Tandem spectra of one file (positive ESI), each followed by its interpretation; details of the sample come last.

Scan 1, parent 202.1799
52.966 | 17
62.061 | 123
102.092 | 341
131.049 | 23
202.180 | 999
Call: [M+H]+ of C11H23NO2; best candidate, uncertain: 4-Hydroxy-1-(2-hydroxyethyl)-2,2,6,6-tetramethylpiperidine, CC1(C)CC(O)CC(C)(C)N1CCO. Retention time: 1665 s. Energy setting: 35.
Ranked candidates for C11H23NO2 [M+H]+: 4-Hydroxy-1-(2-hydroxyethyl)-2,2,6,6-tetramethylpiperidine, CC1(C)CC(O)CC(C)(C)N1CCO, p=65%; not listed, p=35%

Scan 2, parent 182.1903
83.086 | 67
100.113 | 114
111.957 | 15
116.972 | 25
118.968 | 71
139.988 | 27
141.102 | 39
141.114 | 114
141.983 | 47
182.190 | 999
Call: Fragments: 100.113 C6H14N+, 83.086 C6H11+. Best ion formula, uncertain: C12H24N+. Retention time: 1660 s. Energy setting: 35.

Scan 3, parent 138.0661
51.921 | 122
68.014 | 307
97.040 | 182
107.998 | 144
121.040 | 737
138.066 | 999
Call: Ion C6H8N3O+, likely [M+H]+ of C6H7N3O; structure open. Retention time: 1661 s. Energy setting: 35.
Ranked candidates for C6H7N3O [M+H]+: isoniazid, NNC(=O)c1ccncc1, p=32%; 6-(ethylideneamino)-1H-pyrimidin-2-one, CC=Nc1ccnc(=O)[nH]1, p=5%; Nicotinic acid hydrazide, NNC(=O)c1cccnc1, p=3%; not listed, p=60%

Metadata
This injection: a blank or control run
